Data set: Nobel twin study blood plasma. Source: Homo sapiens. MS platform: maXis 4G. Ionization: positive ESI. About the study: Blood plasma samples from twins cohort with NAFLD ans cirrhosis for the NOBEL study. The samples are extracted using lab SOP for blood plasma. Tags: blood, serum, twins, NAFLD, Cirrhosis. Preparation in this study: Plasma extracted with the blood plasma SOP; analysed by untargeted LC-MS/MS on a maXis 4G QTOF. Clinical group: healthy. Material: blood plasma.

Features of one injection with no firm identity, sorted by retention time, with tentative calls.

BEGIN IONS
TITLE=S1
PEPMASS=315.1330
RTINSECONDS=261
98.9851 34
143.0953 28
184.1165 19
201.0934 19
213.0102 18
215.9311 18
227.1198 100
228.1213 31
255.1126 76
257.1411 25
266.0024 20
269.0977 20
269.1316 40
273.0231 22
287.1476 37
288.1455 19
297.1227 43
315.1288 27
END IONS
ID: The ion is C17H19N2O4+. A better scan would help confirm this.

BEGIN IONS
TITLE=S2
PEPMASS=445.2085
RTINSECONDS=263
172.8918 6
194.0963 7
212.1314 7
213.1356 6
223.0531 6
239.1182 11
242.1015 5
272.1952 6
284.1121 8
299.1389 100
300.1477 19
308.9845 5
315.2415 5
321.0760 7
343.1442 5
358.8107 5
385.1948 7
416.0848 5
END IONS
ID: Best ion formula, uncertain: C22H29N4O6+. A better scan would help confirm this.
Possible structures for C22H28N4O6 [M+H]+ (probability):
  NC(=O)CCC(NC(=O)CCCCCN1C(=O)C2Cc3ccccc3CN2C1=O)C(=O)O (27%)
  C=CC(=O)N1CCN(C(Cc2ccccc2)C(=O)NC(CCC(N)=O)C(=O)O)C(=O)C1C (5%)
  C=CC(=O)N1CCC(C(=O)NC(Cc2ccccc2)C(=O)NC(CCC(N)=O)C(=O)O)C1 (3%)
  other (65%)
Peaks:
  194.0963: C14H12N+
  239.1182: C15H15N2O+
  242.1015: C11H16NO5+
  284.1121: C13H18NO6+
  299.1389: C17H19N2O3+
  300.1477: C17H20N2O3+•

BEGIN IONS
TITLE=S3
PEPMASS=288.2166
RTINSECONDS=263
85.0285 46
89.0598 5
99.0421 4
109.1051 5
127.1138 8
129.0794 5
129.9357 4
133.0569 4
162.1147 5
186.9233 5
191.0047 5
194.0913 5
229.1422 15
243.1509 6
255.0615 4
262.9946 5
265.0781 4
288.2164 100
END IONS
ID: The ion is C15H30NO4+.

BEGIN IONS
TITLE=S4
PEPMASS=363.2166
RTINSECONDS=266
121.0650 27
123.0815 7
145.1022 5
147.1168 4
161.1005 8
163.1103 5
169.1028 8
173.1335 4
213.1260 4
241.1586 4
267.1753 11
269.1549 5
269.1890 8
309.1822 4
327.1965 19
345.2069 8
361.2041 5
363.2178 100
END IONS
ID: [M+H]+ of C21H30O5; a weak lead is Hydrocortisone, CC12CCC(=O)C=C1CCC1C2C(O)CC2(C)C1CCC2(O)C(=O)CO or something close to it. Likely class: Steroids and steroid derivatives.
Possible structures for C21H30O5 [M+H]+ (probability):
  Hydrocortisone, CC12CCC(=O)C=C1CCC1C2C(O)CC2(C)C1CCC2(O)C(=O)CO (36%)
  18-hydroxycorticosterone, CC12CCC(=O)C=C1CCC1C2C(O)CC2(CO)C(C(=O)CO)CCC12 (17%)
  CC12CCC(=O)C=C1CCC1C3CCC(O)(C(=O)CO)C3(C)CCC12O (5%)
  CC(=O)C1(O)CC(O)C2C3C(O)CC4=CC(=O)CCC4(C)C3CCC21C (5%)
  CC(=O)C1C(O)C(O)C2C3CCC4=CC(=O)CCC4(C)C3C(O)CC12C (5%)
  other (32%)
Peaks:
  121.0650: C8H9O+
  147.1168: C11H15+
  241.1586: C17H21O+
  267.1753: C19H23O+ loss of C2H8O4
  269.1890: C19H25O+ loss of C2H6O4
  327.1965: C21H27O3+ loss of 2 H2O
  345.2069: C21H29O4+ loss of H2O
  363.2178: precursor

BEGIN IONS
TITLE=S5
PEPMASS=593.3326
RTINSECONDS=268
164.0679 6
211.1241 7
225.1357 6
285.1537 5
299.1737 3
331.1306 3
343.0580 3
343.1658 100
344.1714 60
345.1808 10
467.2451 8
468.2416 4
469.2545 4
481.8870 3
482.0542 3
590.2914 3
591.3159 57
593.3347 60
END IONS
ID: The ion is C33H45N4O6+. A better scan would help confirm this.

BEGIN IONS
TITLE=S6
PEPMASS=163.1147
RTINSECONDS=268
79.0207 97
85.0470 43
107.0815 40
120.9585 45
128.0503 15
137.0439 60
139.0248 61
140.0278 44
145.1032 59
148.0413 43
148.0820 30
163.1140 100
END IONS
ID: Neutral losses: H2O to 145.1032. Formula: undetermined. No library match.

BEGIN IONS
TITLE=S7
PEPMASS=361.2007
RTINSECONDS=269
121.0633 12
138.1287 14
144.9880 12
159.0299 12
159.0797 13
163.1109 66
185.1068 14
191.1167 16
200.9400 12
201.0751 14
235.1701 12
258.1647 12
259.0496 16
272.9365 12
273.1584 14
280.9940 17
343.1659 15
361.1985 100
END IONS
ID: Formula: undetermined. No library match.

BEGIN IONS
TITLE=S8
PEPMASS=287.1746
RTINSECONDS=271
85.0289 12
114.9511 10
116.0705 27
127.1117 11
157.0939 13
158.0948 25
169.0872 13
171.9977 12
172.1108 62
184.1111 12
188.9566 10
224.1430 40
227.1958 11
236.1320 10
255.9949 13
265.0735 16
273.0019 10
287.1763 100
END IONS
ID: Best ion formula, uncertain: C17H23N2O2+. A better scan would help confirm this.

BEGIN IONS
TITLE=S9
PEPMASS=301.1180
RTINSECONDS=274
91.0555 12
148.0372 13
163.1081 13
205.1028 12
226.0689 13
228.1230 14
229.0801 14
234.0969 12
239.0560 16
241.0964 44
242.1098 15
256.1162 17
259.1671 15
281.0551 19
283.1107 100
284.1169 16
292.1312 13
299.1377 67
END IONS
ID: Best ion formula, uncertain: C16H17N2O4+.

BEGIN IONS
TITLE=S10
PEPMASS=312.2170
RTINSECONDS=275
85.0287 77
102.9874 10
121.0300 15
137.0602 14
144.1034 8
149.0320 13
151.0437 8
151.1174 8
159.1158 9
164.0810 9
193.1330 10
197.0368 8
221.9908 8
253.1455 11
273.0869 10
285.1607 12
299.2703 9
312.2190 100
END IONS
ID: Low-mass fragments fit 137.0602 C8H9O2+, 85.0287 C4H5O2+. Formula: undetermined. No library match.

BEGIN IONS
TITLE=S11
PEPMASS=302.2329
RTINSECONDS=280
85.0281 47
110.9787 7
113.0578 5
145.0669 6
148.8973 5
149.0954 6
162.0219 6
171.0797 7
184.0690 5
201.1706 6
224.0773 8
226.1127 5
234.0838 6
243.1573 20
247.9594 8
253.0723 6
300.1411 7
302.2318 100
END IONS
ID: Best ion formula, uncertain: C16H32NO4+.

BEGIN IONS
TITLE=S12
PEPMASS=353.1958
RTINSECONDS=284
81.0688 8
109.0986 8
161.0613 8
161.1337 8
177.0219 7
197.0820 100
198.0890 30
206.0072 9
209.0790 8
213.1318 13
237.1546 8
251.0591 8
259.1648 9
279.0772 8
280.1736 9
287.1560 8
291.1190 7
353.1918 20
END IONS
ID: Best ion formula, uncertain: C19H29O6+. A better scan would help confirm this.

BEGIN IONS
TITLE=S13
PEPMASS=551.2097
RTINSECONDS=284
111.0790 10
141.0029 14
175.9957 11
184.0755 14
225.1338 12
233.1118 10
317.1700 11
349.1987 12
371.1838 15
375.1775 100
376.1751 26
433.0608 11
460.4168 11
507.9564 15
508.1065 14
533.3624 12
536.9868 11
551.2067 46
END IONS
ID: Best ion formula, uncertain: C25H36NaO12+.
Peaks:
  111.0790: C5H12NaO+
  141.0029: C2H5O7+
  175.9957: C5H4O7+•
  225.1338: C9H21O6+
  349.1987: C18H30NaO5+
  371.1838: C20H28NaO5+
  375.1775: C19H28NaO6+
  551.2067: precursor

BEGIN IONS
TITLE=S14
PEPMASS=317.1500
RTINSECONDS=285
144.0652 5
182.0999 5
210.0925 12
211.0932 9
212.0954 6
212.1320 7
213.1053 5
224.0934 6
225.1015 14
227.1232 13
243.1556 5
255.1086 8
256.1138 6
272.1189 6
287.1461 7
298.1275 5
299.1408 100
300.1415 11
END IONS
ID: Best ion formula, uncertain: C17H21N2O4+.

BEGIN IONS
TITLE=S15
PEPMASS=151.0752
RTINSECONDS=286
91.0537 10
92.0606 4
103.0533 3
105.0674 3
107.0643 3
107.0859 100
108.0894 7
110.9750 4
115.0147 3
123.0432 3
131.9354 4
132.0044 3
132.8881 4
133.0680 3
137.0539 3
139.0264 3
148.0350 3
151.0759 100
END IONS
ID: Likely formula C9H10O2 ([M+H]+, ion C9H11O2+). A better scan would help confirm this.
Possible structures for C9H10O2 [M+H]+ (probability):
  3,4-Dimethylbenzoic acid, Cc1ccc(C(=O)O)cc1C (9%)
  3,5-dimethylbenzoic acid, Cc1cc(C)cc(C(=O)O)c1 (6%)
  other (85%)
Peaks:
  91.0537: C7H7+ loss of C2H4O2
  107.0859: C8H11+ loss of CO2
  151.0759: precursor

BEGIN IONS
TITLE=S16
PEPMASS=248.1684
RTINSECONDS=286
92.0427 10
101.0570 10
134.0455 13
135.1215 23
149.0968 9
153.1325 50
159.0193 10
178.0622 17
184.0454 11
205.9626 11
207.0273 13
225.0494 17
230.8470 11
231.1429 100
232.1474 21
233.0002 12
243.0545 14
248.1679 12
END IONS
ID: Best ion formula, uncertain: C12H26NO2S+. A better scan would help confirm this. Much of the strong signal is not assigned to this ion.

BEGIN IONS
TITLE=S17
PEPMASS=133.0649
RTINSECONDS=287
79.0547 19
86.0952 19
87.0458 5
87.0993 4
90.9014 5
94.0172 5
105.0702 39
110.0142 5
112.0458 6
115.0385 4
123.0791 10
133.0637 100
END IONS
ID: Neutral losses: CO to 105.0702. Low-mass fragments fit 105.0702 C8H9+, 79.0547 C6H7+. Formula: undetermined. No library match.

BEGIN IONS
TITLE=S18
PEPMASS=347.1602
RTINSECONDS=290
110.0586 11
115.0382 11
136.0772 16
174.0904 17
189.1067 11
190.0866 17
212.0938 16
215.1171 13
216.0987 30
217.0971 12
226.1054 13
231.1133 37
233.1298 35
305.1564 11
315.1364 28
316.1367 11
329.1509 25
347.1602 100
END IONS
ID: Best ion formula, uncertain: C18H23N2O5+. A better scan would help confirm this.

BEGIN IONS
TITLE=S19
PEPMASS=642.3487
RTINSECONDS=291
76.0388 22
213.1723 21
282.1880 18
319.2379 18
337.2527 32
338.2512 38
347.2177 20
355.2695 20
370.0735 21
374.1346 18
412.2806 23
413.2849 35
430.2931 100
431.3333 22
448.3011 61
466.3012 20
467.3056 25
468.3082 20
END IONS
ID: Best ion formula, uncertain: C32H52NO12+.

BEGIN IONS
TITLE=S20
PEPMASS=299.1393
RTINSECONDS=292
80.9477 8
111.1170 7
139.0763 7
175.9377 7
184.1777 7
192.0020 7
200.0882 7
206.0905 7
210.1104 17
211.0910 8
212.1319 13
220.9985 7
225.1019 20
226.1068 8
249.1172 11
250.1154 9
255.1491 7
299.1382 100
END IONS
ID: Best ion formula, uncertain: C17H19N2O3+.

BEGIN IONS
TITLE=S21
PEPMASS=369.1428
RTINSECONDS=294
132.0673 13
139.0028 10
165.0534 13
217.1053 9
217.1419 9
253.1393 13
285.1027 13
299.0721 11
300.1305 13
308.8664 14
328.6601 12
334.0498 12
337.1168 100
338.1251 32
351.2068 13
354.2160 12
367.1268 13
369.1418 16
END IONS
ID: Best ion formula, uncertain: C18H22N2NaO5+. This ion alone may not settle the call.

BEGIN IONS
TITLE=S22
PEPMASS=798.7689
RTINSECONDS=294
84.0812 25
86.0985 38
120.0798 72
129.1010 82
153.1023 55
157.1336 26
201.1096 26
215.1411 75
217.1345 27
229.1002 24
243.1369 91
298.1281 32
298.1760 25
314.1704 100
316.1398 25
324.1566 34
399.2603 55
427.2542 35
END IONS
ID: Low-mass fragments fit 157.1336 C8H17N2O+, 153.1023 C8H13N2O+, 84.0812 C5H10N+. Possible markers: 84.0812 (lysine or pipecolate immonium). Formula: undetermined. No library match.

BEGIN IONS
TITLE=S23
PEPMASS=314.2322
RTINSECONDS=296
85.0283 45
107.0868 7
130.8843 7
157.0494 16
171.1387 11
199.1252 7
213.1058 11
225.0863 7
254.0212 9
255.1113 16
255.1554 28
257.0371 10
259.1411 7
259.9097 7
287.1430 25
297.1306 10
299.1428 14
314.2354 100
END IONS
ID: Low-mass fragments fit 157.0494 C7H9O4+, 85.0283 C4H5O2+. Formula: undetermined. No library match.

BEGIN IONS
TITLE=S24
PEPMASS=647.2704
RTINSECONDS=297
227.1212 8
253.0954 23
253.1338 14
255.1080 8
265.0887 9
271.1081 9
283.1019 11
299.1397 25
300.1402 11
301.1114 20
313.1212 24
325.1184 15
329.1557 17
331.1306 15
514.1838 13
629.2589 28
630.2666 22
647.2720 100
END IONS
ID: Neutral losses: H2O to 629.2589. Formula: undetermined. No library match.

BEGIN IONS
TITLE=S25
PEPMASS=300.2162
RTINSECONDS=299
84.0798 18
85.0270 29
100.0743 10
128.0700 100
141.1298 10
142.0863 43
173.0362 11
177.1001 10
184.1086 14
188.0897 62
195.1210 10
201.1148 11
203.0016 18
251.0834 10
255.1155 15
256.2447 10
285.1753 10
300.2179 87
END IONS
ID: Likely formula C16H29NO4 ([M+H]+, ion C16H30NO4+). A better scan would help confirm this.
Peaks:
  84.0798: C5H10N+
  128.0700: C6H10NO2+
  142.0863: C7H12NO2+
  300.2179: precursor
